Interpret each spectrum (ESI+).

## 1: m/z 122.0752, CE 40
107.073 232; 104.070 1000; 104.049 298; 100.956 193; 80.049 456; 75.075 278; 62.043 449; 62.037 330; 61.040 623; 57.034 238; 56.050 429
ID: Composition C2H9N4O2+; not identified further. What was isolated is the M+1 isotope of that ion. The spectrum may be mixed. tR 4.9 min.

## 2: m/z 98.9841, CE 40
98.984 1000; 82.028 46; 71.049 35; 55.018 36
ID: Composition C2H4KO2+; not identified further. Possibly formed in the source. The spectrum may be mixed. tR 4.8 min.

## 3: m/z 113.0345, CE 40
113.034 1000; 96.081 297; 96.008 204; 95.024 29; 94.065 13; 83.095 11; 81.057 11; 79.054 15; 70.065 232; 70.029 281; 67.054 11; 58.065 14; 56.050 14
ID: Mass differences fit NH3 to 96.008, HNCO to 70.029. Main product ions: 96.008 C4H2NO2+, 95.024 C4H3N2O+, 70.029 C3H4NO+. Composition C4H5N2O2+; not identified further. The spectrum may be mixed. tR 4.9 min.

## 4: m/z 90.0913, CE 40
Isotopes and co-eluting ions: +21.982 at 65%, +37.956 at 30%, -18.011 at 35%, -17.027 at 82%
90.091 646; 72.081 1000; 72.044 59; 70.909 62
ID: Mass differences fit H2O to 72.081. Ion C4H12NO+, likely [M+H]+ of C4H11NO; structure open. (p = 0.89). tR 4.9 min.
Structure candidates for C4H11NO [M+H]+, most likely first: Dimethylethanolamine, CN(C)CCO (41%); 2-(ethylamino)ethanol, CCNCCO (11%); propan-2-yloxymethanamine, CC(C)OCN (7%); not listed (41%)

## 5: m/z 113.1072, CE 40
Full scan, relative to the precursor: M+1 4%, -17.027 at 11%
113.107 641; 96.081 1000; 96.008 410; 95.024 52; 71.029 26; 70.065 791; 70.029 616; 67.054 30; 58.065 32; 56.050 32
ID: Mass differences fit NH3 to 96.081. Main product ions: 96.081 C6H10N+, 70.065 C4H8N+. Ion C6H13N2+, likely [M+H]+ of C6H12N2; structure open. (p = 0.90). tR 4.9 min.

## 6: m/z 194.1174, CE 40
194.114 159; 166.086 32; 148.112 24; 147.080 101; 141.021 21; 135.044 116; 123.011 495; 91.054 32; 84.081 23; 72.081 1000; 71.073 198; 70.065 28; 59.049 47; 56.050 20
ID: Low-mass fragments fit 72.081 C4H10N+. No formula scored well. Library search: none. The spectrum may be mixed. tR 4.8 min.

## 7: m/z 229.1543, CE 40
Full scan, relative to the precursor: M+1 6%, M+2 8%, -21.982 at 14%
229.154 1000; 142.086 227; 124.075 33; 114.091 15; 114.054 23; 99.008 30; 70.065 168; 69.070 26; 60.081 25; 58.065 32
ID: Fragments: 142.086 C7H12NO2+, 124.075 C7H10NO+, 70.065 C4H8N+, 58.065 C3H8N+. [M]+ of C11H21N2O3; best candidate, uncertain: Tmap, CC(C(=O)N1CCCC1C(=O)[O-])[N+](C)(C)C. Likely class: Carboxylic acids and derivatives. (p = 0.69). tR 4.9 min.
Structure candidates for C11H20N2O3 [M]+, most likely first: Tmap, CC(C(=O)N1CCCC1C(=O)[O-])[N+](C)(C)C (69%); not listed (31%)

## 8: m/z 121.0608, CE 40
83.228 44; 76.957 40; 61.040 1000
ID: Mass differences fit C2H4O2 to 61.040. Ion C3H9N2O3+, likely [M+H]+ of C3H8N2O3; structure open. This scan alone may not settle the call. (p = 0.73) The spectrum may be mixed. tR 5.0 min.

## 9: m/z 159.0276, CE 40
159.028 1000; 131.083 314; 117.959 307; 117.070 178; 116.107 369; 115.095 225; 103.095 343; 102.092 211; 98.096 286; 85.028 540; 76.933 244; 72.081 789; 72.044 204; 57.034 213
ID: Composition C5H4N4NaO+; not identified further. Another ion of the same compound would help confirm this. The spectrum may be mixed. tR 5.0 min.

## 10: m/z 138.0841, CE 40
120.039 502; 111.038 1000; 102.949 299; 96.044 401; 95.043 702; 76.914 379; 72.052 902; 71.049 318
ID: Composition C5H13O4+; not identified further. What was isolated is the M+1 isotope of that ion. The spectrum may be mixed. tR 4.9 min.

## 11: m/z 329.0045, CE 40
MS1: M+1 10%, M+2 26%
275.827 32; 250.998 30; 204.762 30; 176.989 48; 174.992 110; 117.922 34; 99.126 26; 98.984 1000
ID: Candidate ion formulas, none certain: C6H11N4O8P2+, score 0.41. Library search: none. tR 5.0 min.

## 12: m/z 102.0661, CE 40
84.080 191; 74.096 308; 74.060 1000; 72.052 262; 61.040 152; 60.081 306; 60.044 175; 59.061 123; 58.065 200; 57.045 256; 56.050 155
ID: Assigned ions: 60.044 C2H6NO+, 59.061 C2H7N2+, 57.045 C2H5N2+. Ion C3H8N3O+, likely [M+H]+ of C3H7N3O; structure open. The spectrum may be mixed. tR 4.8 min.

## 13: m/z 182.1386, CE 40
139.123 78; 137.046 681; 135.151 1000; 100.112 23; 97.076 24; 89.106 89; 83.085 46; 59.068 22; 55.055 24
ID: Low-mass fragments fit 139.123 C8H15N2+. No formula scored well. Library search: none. The spectrum may be mixed. tR 4.9 min.

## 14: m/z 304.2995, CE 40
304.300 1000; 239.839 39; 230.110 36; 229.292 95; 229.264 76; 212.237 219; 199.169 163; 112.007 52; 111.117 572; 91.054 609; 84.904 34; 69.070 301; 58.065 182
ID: Tentatively Benzododecinium, CCCCCCCCCCCC[N+](C)(C)Cc1ccccc1 or a related isomer (C21H38N, [M]+). The call may need more than this one scan. (p = 0.60) The spectrum may be mixed. tR 4.9 min.
Structure candidates for C21H38N [M]+, most likely first: Benzododecinium, CCCCCCCCCCCC[N+](C)(C)Cc1ccccc1 (60%); not listed (40%)

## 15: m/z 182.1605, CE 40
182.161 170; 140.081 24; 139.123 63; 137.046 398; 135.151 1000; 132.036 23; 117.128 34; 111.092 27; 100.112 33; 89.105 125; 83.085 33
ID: No formula scored well. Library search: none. The spectrum may be mixed. tR 4.9 min.

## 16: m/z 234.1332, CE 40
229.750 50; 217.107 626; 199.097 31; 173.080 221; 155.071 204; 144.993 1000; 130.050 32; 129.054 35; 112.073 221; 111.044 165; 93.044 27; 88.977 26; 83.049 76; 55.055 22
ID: Mass differences fit NH3 to 217.107. Assigned ions: 217.107 C10H17O5+, 173.080 C8H13O4+, 155.071 C8H11O3+. Composition C10H20NO5+; not identified further. The spectrum may be mixed. tR 4.8 min.

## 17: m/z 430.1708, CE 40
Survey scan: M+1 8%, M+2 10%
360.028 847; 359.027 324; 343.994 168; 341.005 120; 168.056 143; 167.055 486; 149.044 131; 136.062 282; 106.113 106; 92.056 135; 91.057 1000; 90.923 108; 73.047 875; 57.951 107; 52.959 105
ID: Low-mass fragments fit 149.044 C5H9O5+, 136.062 C5H6N5+. Often a marker: 136.062 (protonated adenine); isomers are possible. No formula scored well. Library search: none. tR 4.8 min.

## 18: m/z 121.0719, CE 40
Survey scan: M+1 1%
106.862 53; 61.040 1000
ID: Composition C2H9N4O2+; not identified further. This scan alone may not settle the call. (p = 0.98). tR 4.8 min.

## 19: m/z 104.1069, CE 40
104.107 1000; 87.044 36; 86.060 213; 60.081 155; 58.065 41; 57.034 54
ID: Fragment formulas: 60.081 C3H10N+, 58.065 C3H8N+, 57.034 C3H5O+. Composition C5H14NO+; not identified further. Likely class: Organonitrogen compounds. (p = 1.00) The spectrum may be mixed. tR 4.8 min.

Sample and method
Mass spectrometer: Thermo Q Exactive HF-X Orbitrap
Run type: pooled QC
Method: data-dependent MS/MS, positive mode
This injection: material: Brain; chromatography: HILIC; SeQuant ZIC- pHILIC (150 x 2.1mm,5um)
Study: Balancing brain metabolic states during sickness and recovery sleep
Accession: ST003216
